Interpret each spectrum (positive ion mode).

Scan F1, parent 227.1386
> 50 %:
44.0492 [C2H6N+ (loss of C9H13NO3)] 68.0490 [C4H6N+ (loss of C7H13NO3)] 86.0964 [C5H12N+ (loss of C6H7NO3)]
20–50 %:
43.0542 [C3H7+ (loss of C8H12N2O3)] 69.0328 [C4H5O+ (loss of C7H14N2O2)] 69.0690 [C5H9+ (loss of C6H10N2O3)] 77.0378 [C6H5+ (loss of C5H14N2O3)] 81.0434 91.0543 [C7H7+ (loss of C4H12N2O3)] 107.0612 126.0423 [C5H6N2O2+•]
5–20 %:
41.0384 [C3H5+ (loss of C8H14N2O3)] 57.0561 144.0797 [C10H10N+ (loss of CH9NO3)]
≤ 5 %:
69.0988 91.0905 107.0970 126.0718
ID: Likely formula C11H18N2O3 ([M+H]+, ion C11H19N2O3+). Class: Carboxylic acids and derivatives. (p = 0.76). tR 3.8 min.

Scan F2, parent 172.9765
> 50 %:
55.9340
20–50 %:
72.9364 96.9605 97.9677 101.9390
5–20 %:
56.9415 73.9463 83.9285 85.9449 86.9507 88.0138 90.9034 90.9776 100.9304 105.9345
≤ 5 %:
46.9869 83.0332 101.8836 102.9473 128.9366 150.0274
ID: Reads as inorganic or metal-containing ion. (p = 0.80). tR 3.8 min.

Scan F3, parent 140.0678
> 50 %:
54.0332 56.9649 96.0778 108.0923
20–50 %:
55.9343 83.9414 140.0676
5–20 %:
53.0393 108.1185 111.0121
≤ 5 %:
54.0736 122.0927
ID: Best ion formula, uncertain: C5H11NNaO2+. A better scan would help confirm this. tR 3.8 min.

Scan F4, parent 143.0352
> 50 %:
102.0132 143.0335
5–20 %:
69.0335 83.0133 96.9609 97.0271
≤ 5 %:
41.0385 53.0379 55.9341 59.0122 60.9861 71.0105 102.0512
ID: Fragments with one fitting formula: 83.0133 C4H3O2+, 69.0335 C4H5O+, 59.0122 C2H3O2+. tR 3.8 min.

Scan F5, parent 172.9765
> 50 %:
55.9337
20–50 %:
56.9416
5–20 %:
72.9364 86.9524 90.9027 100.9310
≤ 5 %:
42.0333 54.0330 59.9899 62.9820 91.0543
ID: Reads as inorganic or metal-containing ion. (p = 0.80). tR 3.8 min.

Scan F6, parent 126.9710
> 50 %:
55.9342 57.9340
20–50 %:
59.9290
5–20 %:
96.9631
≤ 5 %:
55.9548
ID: Reads as inorganic or metal-containing ion. (p = 0.80). tR 3.8 min.

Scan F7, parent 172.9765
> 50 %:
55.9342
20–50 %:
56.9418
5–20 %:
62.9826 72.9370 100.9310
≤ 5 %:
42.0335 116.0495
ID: Reads as inorganic or metal-containing ion. (p = 0.80). tR 3.8 min.

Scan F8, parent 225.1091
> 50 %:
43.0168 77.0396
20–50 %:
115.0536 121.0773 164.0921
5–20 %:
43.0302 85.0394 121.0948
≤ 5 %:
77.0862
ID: Fragments with one fitting formula: 43.0168 C2H3O+. tR 3.8 min.

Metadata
Source: Aspergillus section Flavi
Instrument: Agilent Quadrupole Time-of-Flight LC/MS
Time: 7 days
Medium: Czapek yeast agar (CYA)
Extract: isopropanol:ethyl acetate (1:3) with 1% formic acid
Material: agar culture plugs
Data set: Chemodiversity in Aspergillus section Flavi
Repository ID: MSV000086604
